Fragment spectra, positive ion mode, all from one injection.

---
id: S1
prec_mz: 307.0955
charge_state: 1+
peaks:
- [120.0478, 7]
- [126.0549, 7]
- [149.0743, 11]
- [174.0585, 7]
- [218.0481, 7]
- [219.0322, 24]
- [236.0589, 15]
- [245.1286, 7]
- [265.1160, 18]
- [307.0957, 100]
By mass alone: 126.0549 C6H8NO2+. RT = 1.8 min

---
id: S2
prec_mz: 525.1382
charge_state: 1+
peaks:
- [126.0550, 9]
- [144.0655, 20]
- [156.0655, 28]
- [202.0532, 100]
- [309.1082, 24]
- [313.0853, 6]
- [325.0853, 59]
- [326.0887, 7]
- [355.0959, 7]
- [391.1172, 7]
By mass alone: 156.0655 C7H10NO3+, 144.0655 C6H10NO3+, 126.0550 C6H8NO2+. RT = 1.4 min

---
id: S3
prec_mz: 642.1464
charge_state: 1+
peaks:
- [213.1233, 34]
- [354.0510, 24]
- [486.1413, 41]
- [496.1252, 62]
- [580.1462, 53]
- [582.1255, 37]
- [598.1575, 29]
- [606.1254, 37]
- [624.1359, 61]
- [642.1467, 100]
Neutral losses: H2O to 624.1359, 2 H2O to 606.1254, CO2 to 598.1575, C2H4O2 to 582.1255. RT = 2.4 min

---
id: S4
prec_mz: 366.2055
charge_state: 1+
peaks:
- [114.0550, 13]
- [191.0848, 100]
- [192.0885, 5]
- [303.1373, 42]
Formula candidates: C15H32N3O5S+, score 0.73. Top candidate: [M+H]+ of C15H31N3O5S. If C15H32N3O5S+: fragments: 303.1373 C13H23N2O4S+, 114.0550 C5H8NO2+. RT = 2.2 min

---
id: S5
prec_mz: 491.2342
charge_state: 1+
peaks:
- [102.0914, 37, "C5H12NO+"]
- [119.1179, 48, "C5H15N2O+"]
- [203.1391, 25, "C9H19N2O3+"]
- [217.1184, 75, "C9H17N2O4+"]
- [227.1027, 49, "C10H15N2O4+"]
- [247.1290, 30, "C10H19N2O5+"]
- [275.1237, 86, "C11H19N2O6+"]
- [373.1241, 23, "C15H21N2O9+ (C5H14N2O lost)"]
- [473.2240, 36, "C20H33N4O9+ (H2O lost)"]
- [491.2348, 100, "precursor"]
Likely formula C20H34N4O10 ([M+H]+, ion C20H35N4O10+). RT = 1.7 min

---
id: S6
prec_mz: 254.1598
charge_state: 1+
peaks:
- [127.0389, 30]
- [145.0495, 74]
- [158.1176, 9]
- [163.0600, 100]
Best ion formula, uncertain: C10H24NO6+. Some main peaks are unassigned, so the spectrum may be mixed. RT = 1.8 min

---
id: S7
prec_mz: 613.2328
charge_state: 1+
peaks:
- [141.0997, 4, "C5H14N2NaO+"]
- [297.1056, 17, "C11H18N2NaO6+"]
- [395.1061, 26]
- [397.1221, 4]
- [513.2166, 100, "C20H34N4NaO10+ (C4H4O3 lost)"]
- [514.2195, 16]
- [613.2325, 12, "precursor"]
Likely formula C24H38N4O13 ([M+Na]+, ion C24H38N4NaO13+). RT = 2.6 min.
Candidates for C24H38N4O13 [M+Na]+, with the chance of each: O=C(O)C=CC(=O)N(O)CCCCCNC(=O)CC(O)(CC(=O)NCCCCCN(O)C(=O)CCC(=O)O)C(=O)O (in silico), p=0.13 | none of these, p=0.87

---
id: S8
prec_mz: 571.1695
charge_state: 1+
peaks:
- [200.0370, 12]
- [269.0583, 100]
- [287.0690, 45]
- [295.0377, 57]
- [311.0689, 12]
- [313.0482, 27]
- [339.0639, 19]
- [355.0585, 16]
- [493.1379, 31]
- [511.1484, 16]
Neutral losses: C2H4O2 to 511.1484. Formula candidates: C29H28N2NaO9+, score 0.54. Top candidate: [M+Na]+ of C29H28N2O9. If C29H28N2NaO9+: fragment formulas: 355.0585 C20H12NaO5+, 339.0639 C20H12NaO4+, 313.0482 C18H10NaO4+, 311.0689 C19H12NaO3+, 287.0690 C17H12NaO3+. RT = 2.5 min

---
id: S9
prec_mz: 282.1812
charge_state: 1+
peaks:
- [120.0808, 13, "C8H10N+ (C6H14N2O3 lost)"]
- [121.0841, 6]
- [136.0758, 2, "C8H10NO+ (C6H14N2O2 lost)"]
- [155.0814, 3, "C7H11N2O2+ (C7H13NO lost)"]
- [236.0916, 3]
- [236.1757, 3, "C13H22N3O+ (CH2O2 lost)"]
- [241.1161, 3]
- [246.0398, 4]
- [264.1704, 2, "C14H22N3O2+ (H2O lost)"]
- [282.1812, 100, "precursor"]
Best ion formula, uncertain: C14H24N3O3+. RT = 0.7 min

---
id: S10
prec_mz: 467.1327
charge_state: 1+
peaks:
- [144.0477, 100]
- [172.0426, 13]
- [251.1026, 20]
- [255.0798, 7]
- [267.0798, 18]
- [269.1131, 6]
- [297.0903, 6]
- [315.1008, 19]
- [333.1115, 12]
Formula candidates: C17H27N2O11S+, score 0.76. If C17H27N2O11S+: assigned ions: 333.1115 C13H21N2O6S+, 315.1008 C13H19N2O5S+, 297.0903 C13H17N2O4S+, 269.1131 C12H17N2O5+, 267.0798 C12H15N2O3S+, 255.0798 C11H15N2O3S+, 251.1026 C12H15N2O4+, 172.0426 C7H10NO2S+, 144.0477 C6H10NOS+. RT = 1.3 min

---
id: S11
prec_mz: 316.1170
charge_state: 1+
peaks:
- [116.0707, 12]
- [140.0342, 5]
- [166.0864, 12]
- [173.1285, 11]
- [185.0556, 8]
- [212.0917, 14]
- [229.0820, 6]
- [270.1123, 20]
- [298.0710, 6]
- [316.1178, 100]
Neutral losses: CH2O2 to 270.1123. Formula candidates: C17H18NO5+, score 0.83; C11H19N5O4P+, score 0.11. Top candidate: [M+H]+ of C17H17NO5. If C17H18NO5+: fragment formulas: 270.1123 C16H16NO3+, 212.0917 C10H14NO4+, 166.0864 C9H12NO2+, 140.0342 C6H6NO3+, 116.0707 C5H10NO2+. RT = 1.6 min

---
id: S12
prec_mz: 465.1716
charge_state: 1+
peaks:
- [217.1184, 60, "C9H17N2O4+"]
- [229.1548, 23, "C11H21N2O3+"]
- [309.1078, 32]
- [319.0925, 42, "C15H15N2O6+ (C3H14O6 lost)"]
- [327.1186, 73, "C14H19N2O7+ (C4H10O5 lost)"]
- [337.1030, 100, "C15H17N2O7+ (C3H12O5 lost)"]
- [338.1060, 15]
- [345.1286, 11, "C14H21N2O8+ (C4H8O4 lost)"]
- [355.1138, 31, "C15H19N2O8+ (C3H10O4 lost)"]
- [373.1241, 34, "C15H21N2O9+ (C3H8O3 lost)"]
Likely formula C18H28N2O12 ([M+H]+, ion C18H29N2O12+). RT = 1.9 min

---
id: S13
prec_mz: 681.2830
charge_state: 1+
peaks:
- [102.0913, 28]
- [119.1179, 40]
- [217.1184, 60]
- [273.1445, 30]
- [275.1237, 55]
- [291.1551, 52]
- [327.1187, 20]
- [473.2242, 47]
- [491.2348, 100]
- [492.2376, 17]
Formula candidates: C27H45N4O16+, score 0.75. Top candidate: [M+H]+ of C27H44N4O16. If C27H45N4O16+: main product ions: 327.1187 C14H19N2O7+, 291.1551 C12H23N2O6+, 275.1237 C11H19N2O6+, 273.1445 C12H21N2O5+, 217.1184 C9H17N2O4+, 119.1179 C5H15N2O+, 102.0913 C5H12NO+. RT = 2.3 min

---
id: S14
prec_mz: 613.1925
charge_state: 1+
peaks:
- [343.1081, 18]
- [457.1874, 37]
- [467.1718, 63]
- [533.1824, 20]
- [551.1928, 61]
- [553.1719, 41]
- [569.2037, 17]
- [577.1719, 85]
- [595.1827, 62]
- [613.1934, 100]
Neutral losses: H2O to 595.1827, 2 H2O to 577.1719, CO2 to 569.2037, C2H4O2 to 553.1719. Formula candidates: C32H32ClF2N2O6+, score 0.33; C29H33ClF3N2O7+, score 0.33; C28H33F3N2O8P+, score 0.33. RT = 0.6 min

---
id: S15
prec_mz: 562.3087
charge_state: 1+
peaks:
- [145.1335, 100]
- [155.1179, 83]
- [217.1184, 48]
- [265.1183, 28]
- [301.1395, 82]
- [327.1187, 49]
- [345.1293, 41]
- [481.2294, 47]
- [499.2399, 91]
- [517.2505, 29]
Neutral losses: C2H7N to 517.2505. By mass alone: 155.1179 C8H15N2O+, 145.1335 C7H17N2O+. Formula candidates: C24H44N5O10+, score 0.16. RT = 2.5 min

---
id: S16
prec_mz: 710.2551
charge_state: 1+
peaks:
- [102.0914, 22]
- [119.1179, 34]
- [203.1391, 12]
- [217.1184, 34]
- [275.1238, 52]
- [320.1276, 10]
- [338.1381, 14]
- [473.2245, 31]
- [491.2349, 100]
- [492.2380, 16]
By mass alone: 119.1179 C5H15N2O+, 102.0914 C5H12NO+. Formula candidates: C35H40N3O13+, score 0.09. RT = 2.3 min

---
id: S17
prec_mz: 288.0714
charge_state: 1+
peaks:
- [113.0233, 12, "C5H5O3+ (C6H9NO5 lost)"]
- [130.0499, 62, "C5H8NO3+ (C6H6O5 lost)"]
- [148.0604, 20, "C5H10NO4+ (C6H4O4 lost)"]
- [156.0655, 46, "C7H10NO3+ (C4H4O5 lost)"]
- [158.1176, 20]
- [180.0655, 23, "C9H10NO3+ (C2H4O5 lost)"]
- [224.0554, 59, "C10H10NO5+ (CH2O2 + H2O lost)"]
- [229.0820, 100]
- [242.0661, 12, "C10H12NO6+ (CH2O2 lost)"]
- [271.0925, 39]
Likely formula C11H13NO8 ([M+H]+, ion C11H14NO8+). Class: Carboxylic acids and derivatives. RT = 1.6 min

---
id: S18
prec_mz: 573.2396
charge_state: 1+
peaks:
- [201.1232, 100, "C9H17N2O3+"]
- [211.1077, 41, "C10H15N2O3+"]
- [217.1183, 48, "C9H17N2O4+"]
- [227.1026, 21, "C10H15N2O4+"]
- [311.1237, 59, "C14H19N2O6+"]
- [321.1081, 18, "C15H17N2O6+"]
- [327.1186, 33, "C14H19N2O7+"]
- [329.1342, 23, "C14H21N2O7+"]
- [537.2191, 17, "C24H33N4O10+ (2 H2O lost)"]
- [555.2294, 19, "C24H35N4O11+ (H2O lost)"]
Best ion formula, uncertain: C24H37N4O12+. RT = 2.6 min

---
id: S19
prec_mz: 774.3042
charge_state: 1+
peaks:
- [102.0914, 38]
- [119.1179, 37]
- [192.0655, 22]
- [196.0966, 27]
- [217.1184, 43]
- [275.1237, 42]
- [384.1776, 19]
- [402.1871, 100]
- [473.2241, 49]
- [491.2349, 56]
By mass alone: 119.1179 C5H15N2O+, 102.0914 C5H12NO+. RT = 2.4 min

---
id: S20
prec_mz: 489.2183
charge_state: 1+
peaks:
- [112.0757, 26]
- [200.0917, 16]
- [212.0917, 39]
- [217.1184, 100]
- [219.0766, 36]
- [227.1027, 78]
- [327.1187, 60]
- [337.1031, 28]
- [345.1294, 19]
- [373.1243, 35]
By mass alone: 112.0757 C6H10NO+. Formula candidates: C20H33N4O10+, score 0.15. RT = 2.5 min

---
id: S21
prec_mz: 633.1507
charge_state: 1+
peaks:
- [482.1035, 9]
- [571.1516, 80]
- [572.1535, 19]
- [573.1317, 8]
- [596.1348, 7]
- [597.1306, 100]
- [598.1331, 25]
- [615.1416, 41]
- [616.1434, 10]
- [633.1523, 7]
Neutral losses: H2O to 615.1416, 2 H2O to 597.1306. Formula candidates: C24H30FN4O13S+, score 0.50. RT = 2.4 min

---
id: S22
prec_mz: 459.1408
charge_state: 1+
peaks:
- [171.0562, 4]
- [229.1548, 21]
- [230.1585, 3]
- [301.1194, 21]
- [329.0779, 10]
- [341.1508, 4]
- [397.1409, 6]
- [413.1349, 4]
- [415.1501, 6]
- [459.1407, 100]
Neutral losses: CO2 to 415.1501, CH2O2 to 413.1349. RT = 1.8 min

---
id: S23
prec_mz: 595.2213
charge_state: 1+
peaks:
- [223.1056, 7, "C9H16N2NaO3+"]
- [233.0899, 5, "C10H14N2NaO3+"]
- [249.0846, 6, "C10H14N2NaO4+"]
- [265.1158, 9, "C11H18N2NaO4+"]
- [307.1262, 12]
- [323.1216, 8, "C13H20N2NaO6+"]
- [379.1112, 49]
- [380.1145, 6]
- [395.1061, 39]
- [595.2222, 100, "precursor"]
Likely formula C24H36N4O12 ([M+Na]+, ion C24H36N4NaO12+). RT = 2.7 min

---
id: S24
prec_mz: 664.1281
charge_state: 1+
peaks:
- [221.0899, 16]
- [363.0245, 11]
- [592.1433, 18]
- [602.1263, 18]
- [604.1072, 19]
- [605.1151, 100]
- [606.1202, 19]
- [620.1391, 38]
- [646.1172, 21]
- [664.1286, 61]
Neutral losses: H2O to 646.1172, CO2 to 620.1391, C2H4O2 to 604.1072. RT = 1.7 min

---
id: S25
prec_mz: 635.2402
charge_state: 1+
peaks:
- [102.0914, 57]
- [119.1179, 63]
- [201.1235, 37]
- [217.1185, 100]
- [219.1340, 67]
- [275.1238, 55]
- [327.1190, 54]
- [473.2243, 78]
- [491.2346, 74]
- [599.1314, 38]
By mass alone: 119.1179 C5H15N2O+, 102.0914 C5H12NO+. Formula candidates: C25H39N4O15+, score 0.12. RT = 2.5 min

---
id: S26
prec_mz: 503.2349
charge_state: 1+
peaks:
- [114.0914, 100, "C6H12NO+"]
- [131.1179, 75, "C6H15N2O+"]
- [141.1022, 68, "C7H13N2O+"]
- [217.1183, 65, "C9H17N2O4+"]
- [251.1026, 81, "C12H15N2O4+"]
- [287.1237, 67, "C12H19N2O6+"]
- [327.1186, 61, "C14H19N2O7+ (C7H16N2O3 lost)"]
- [345.1291, 24, "C14H21N2O8+ (C7H14N2O2 lost)"]
- [467.2136, 37, "C21H31N4O8+ (2 H2O lost)"]
- [485.2243, 50, "C21H33N4O9+ (H2O lost)"]
Likely formula C21H34N4O10 ([M+H]+, ion C21H35N4O10+). RT = 2.2 min

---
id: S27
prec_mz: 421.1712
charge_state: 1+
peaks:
- [211.1441, 61, "C11H19N2O2+"]
- [243.0875, 18, "C12H11N4O2+ (C7H14O5 lost)"]
- [244.0955, 61, "C12H12N4O2+•"]
- [245.1000, 4]
- [362.1342, 8, "C17H20N3O6+ (C2H5NO lost)"]
- [378.1534, 100, "C17H22N4O6+•"]
- [379.1608, 97, "C17H23N4O6+ (C2H2O lost)"]
- [380.1646, 12]
- [421.1708, 9, "precursor"]
Likely formula C19H24N4O7 ([M+H]+, ion C19H25N4O7+). A better scan would help confirm this. RT = 2.4 min.
Candidates for C19H24N4O7 [M+H]+, with the chance of each: CC(=O)N1c2cc(C)c(C)cc2N(CC(O)C(O)C(O)CO)c2[nH]c(=O)[nH]c(=O)c21 (in silico), p=0.16 | none of these, p=0.84

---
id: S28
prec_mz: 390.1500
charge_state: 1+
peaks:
- [199.1077, 9, "C9H15N2O3+ (C6H9NO6 lost)"]
- [202.0531, 9]
- [217.1184, 65, "C9H17N2O4+ (C6H7NO5 lost)"]
- [243.1340, 12, "C11H19N2O4+ (C4H5NO5 lost)"]
- [301.1395, 12, "C13H21N2O6+ (C2H3NO3 lost)"]
- [309.1081, 31, "C14H17N2O6+ (CH7NO3 lost)"]
- [327.1187, 100, "C14H19N2O7+ (CH5NO2 lost)"]
- [328.1222, 11]
- [337.1030, 11, "C15H17N2O7+ (2 H2O + NH3 lost)"]
- [345.1293, 23, "C14H21N2O8+ (CH3NO lost)"]
Likely formula C15H23N3O9 ([M+H]+, ion C15H24N3O9+). RT = 1.7 min

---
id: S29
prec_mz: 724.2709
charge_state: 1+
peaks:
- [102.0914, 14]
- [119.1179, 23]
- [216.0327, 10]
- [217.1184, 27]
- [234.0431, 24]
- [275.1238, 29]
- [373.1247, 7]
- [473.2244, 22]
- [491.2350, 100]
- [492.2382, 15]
By mass alone: 119.1179 C5H15N2O+, 102.0914 C5H12NO+. Formula candidates: C36H42N3O13+, score 0.09. RT = 2.3 min

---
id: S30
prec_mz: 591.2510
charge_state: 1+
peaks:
- [102.0913, 33, "C5H12NO+"]
- [119.1179, 43, "C5H15N2O+"]
- [217.1183, 100, "C9H17N2O4+"]
- [219.1339, 99, "C9H19N2O4+"]
- [229.1183, 35, "C10H17N2O4+"]
- [275.1237, 51, "C11H19N2O6+"]
- [285.1444, 34, "C13H21N2O5+"]
- [327.1186, 56, "C14H19N2O7+"]
- [473.2242, 73]
- [491.2347, 62, "C20H35N4O10+ (C4H4O3 lost)"]
Likely formula C24H38N4O13 ([M+H]+, ion C24H39N4O13+). RT = 2.6 min

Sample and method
Organism or sample type: Flavobacterium sp. OV086
Instrument: Q Exactive
Preparation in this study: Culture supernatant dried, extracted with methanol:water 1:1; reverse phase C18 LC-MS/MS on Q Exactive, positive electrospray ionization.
Extract: methanol-water (1:1)
Method: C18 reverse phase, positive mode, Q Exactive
Strain: Flavobacterium sp. OV086
Medium: R2A
Material: culture supernatant
Dataset: Populus trees 153 microbial isolates
Repository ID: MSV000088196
